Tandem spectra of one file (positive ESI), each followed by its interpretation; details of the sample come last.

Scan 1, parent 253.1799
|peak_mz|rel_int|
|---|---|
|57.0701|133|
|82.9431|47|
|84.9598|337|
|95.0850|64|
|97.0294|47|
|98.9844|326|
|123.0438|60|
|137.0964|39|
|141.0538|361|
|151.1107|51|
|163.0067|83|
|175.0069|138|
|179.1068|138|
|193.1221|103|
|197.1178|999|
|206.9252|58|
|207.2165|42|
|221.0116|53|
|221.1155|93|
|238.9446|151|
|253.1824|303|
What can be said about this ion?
C15H25O3+; most likely C15H24O3 as [M+H]+. No structure assigned. A better scan would help confirm this. Estimated probability 0.73. The spectrum may be mixed. Eluted at 809 s. Energy setting: 32.
Assigned peaks: 57.0701 = C4H9+ loss of C11H16O3; 95.0850 = C7H11+ loss of C8H14O3; 97.0294 = C5H5O2+ loss of C10H20O; 123.0438 = C7H7O2+ loss of C8H18O; 141.0538 = C7H9O3+ loss of C8H16; 179.1068 = C11H15O2+ loss of C4H10O; 193.1221 = C12H17O2+ loss of C3H8O; 197.1178 = C11H17O3+ loss of C4H8; 253.1824 = C15H25O3+ precursor

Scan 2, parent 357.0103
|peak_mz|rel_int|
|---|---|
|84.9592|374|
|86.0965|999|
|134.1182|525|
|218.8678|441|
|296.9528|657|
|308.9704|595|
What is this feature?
Likely inorganic or metal-containing ion. Estimated probability 0.80. The spectrum may be mixed. Eluted at 809 s. Energy setting: 32.

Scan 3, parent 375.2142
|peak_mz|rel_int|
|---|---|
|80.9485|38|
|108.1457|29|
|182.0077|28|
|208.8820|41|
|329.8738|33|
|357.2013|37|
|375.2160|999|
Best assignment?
Best ion formula, uncertain: C20H32NaO5+. Eluted at 809 s. Energy setting: 32.

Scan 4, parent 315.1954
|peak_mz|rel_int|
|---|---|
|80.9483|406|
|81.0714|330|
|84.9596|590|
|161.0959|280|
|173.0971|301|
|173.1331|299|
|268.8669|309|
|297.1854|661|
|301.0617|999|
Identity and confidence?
Best ion formula, uncertain: C20H27O3+. The spectrum may be mixed. Eluted at 809 s. Energy setting: 32.

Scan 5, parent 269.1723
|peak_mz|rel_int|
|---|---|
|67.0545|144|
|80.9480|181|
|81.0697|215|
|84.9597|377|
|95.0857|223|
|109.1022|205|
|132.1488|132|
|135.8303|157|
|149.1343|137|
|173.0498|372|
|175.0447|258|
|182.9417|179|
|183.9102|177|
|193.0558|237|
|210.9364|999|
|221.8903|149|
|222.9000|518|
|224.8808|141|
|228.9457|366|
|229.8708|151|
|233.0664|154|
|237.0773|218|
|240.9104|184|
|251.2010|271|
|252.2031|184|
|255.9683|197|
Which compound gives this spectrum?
Low-mass fragments fit 67.0545 C5H7+. The spectrum may be mixed. Eluted at 809 s. Energy setting: 32.

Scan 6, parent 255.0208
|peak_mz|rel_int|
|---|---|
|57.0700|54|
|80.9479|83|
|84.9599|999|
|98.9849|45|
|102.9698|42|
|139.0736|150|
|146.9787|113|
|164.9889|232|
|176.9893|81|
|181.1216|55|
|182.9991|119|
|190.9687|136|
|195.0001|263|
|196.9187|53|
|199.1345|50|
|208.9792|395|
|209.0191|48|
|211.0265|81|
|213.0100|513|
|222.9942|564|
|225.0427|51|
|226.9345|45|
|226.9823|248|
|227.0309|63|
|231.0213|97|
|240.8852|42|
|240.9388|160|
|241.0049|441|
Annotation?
Reads as calcium adduct ion (CaC6H15O6S+). Estimated probability 0.57. Eluted at 809 s. Energy setting: 32.

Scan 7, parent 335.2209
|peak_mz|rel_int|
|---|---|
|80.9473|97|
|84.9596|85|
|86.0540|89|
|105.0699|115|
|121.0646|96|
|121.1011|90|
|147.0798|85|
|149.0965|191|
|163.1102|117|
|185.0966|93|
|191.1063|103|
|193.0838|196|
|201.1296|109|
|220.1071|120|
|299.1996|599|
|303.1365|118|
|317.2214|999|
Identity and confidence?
Composition C20H31O4+; not identified further. A better scan would help confirm this. The spectrum may be mixed. Eluted at 810 s. Energy setting: 32.

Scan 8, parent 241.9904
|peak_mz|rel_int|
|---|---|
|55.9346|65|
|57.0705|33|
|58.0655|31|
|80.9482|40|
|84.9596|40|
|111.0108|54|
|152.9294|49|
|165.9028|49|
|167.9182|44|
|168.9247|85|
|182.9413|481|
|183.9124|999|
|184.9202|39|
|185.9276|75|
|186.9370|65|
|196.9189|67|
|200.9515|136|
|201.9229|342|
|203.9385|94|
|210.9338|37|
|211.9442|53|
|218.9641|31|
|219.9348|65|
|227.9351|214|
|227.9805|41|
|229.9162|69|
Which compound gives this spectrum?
Likely inorganic or metal-containing ion. Estimated probability 0.80. The spectrum may be mixed. Eluted at 810 s. Energy setting: 32.

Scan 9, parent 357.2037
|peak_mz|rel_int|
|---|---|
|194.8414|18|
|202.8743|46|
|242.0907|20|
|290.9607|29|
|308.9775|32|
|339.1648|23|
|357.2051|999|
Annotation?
Best ion formula, uncertain: C20H30NaO4+. A better scan would help confirm this. Eluted at 810 s. Energy setting: 32.

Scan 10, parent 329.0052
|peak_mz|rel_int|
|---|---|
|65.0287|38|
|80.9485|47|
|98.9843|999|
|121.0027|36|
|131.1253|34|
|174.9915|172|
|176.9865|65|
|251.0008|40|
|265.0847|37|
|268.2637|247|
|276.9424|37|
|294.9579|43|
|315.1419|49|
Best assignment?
Best ion formula, uncertain: C9H19Cl3O4P+. What was isolated is the M+2 isotope of that ion. Estimated probability 0.78. The spectrum may be mixed. Eluted at 810 s. Energy setting: 32.

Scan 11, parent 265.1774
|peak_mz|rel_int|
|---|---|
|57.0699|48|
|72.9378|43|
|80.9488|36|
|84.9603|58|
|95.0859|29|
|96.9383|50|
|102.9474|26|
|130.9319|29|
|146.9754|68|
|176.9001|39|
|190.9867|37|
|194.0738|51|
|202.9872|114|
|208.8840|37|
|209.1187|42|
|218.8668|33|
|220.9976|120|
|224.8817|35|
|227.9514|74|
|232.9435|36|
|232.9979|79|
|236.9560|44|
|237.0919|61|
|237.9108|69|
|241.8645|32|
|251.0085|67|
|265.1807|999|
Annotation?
Low-mass fragments fit 95.0859 C7H11+, 57.0699 C4H9+. Eluted at 811 s. Energy setting: 32.

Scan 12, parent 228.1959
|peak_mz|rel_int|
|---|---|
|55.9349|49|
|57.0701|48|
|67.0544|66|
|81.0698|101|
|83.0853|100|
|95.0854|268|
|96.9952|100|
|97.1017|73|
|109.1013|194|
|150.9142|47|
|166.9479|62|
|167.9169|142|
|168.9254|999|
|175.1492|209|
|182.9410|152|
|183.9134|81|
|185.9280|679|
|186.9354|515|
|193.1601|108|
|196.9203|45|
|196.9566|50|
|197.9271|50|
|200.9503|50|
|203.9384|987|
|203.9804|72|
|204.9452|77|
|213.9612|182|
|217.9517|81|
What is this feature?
Best ion formula, uncertain: C13H26NO2+. This spectrum alone may not be enough to confirm it. Much of the strong signal is not assigned to this ion. The spectrum may be mixed. Eluted at 811 s. Energy setting: 32.

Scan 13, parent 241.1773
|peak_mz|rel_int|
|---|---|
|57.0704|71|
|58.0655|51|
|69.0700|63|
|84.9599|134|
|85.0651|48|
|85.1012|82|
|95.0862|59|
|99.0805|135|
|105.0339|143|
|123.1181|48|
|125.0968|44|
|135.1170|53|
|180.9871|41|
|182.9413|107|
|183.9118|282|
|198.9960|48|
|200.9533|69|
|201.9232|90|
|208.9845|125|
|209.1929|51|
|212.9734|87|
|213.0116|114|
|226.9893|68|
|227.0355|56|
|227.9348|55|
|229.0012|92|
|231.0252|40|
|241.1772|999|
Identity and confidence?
Best ion formula, uncertain: C12H26NaO3+. This spectrum alone may not be enough to confirm it. The spectrum may be mixed. Eluted at 811 s. Energy setting: 32.

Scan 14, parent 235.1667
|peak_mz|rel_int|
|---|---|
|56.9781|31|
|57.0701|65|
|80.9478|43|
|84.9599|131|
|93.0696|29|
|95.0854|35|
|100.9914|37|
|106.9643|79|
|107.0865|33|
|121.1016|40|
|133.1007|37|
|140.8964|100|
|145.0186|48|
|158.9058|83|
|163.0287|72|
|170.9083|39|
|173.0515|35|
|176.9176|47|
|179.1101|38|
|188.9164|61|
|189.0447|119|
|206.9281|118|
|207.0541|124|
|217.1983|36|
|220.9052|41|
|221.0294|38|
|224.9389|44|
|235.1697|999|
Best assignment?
Low-mass fragments fit 95.0854 C7H11+, 57.0701 C4H9+. Eluted at 811 s. Energy setting: 32.

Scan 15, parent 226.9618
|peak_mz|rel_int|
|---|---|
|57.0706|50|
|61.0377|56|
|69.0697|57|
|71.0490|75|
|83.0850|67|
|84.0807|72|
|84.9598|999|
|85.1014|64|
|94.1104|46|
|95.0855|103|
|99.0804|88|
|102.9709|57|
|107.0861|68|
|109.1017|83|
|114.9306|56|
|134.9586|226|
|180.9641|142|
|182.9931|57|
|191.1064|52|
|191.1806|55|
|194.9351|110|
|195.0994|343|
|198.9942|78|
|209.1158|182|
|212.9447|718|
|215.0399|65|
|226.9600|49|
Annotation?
Not annotated. The spectrum may be mixed. Eluted at 812 s. Energy setting: 32.

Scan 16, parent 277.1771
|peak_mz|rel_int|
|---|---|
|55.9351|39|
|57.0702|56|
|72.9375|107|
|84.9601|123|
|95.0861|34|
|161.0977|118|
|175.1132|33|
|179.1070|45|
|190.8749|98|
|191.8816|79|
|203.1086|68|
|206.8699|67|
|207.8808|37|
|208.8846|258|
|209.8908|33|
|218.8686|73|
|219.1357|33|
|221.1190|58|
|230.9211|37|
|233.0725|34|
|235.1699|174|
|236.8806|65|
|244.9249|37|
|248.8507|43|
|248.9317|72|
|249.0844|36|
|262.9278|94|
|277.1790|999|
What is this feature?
Best ion formula, uncertain: C15H26NaO3+. This ion alone may not settle the call. The spectrum may be mixed. Eluted at 812 s. Energy setting: 32.

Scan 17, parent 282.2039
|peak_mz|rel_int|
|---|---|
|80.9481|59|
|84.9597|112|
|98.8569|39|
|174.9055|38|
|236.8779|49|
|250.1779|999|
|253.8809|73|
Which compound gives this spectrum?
Best ion formula, uncertain: C14H29NNaO3+. A better scan would help confirm this. Estimated probability 0.78. Eluted at 812 s. Energy setting: 32.
Assigned peaks: 250.1779 = C13H25NNaO2+ loss of CH4O

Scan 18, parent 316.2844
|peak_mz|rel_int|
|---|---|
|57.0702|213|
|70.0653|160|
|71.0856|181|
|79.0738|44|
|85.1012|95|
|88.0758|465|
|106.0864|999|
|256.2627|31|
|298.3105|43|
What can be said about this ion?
C18H38NO3+; most likely C18H37NO3 as [M+H]+. No structure assigned. Estimated probability 0.70. The spectrum may be mixed. Eluted at 812 s. Energy setting: 32.
Chance of each structure for C18H37NO3 [M+H]+: N,N-bis(2-hydroxyethyl)tetradecanamide, CCCCCCCCCCCCCC(=O)N(CCO)CCO (0.25); other (0.75)
Assigned peaks: 57.0702 = C4H9+; 70.0653 = C4H8N+; 71.0856 = C5H11+; 85.1012 = C6H13+; 88.0758 = C4H10NO+; 106.0864 = C4H12NO2+

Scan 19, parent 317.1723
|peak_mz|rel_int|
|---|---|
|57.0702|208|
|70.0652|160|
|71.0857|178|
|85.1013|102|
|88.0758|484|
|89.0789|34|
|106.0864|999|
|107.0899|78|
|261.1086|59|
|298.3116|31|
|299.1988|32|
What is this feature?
Low-mass fragments fit 106.0864 C4H12NO2+, 88.0758 C4H10NO+, 85.1013 C6H13+, 71.0857 C5H11+, 70.0652 C4H8N+, 57.0702 C4H9+. Commonly read as 70.0652 (proline immonium), though other structures fit. The spectrum may be mixed. Eluted at 812 s. Energy setting: 32.

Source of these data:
Species: Homo sapiens
Mass spectrometer: Thermo Q Exactive HF-X Orbitrap
Study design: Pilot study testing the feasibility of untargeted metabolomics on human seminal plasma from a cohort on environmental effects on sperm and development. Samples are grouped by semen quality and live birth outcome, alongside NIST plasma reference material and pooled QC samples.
Birth outcome: Not-live birth
Clinical group: normal semen quality
Material: seminal plasma
Sample: seminal quality: NSQ
Data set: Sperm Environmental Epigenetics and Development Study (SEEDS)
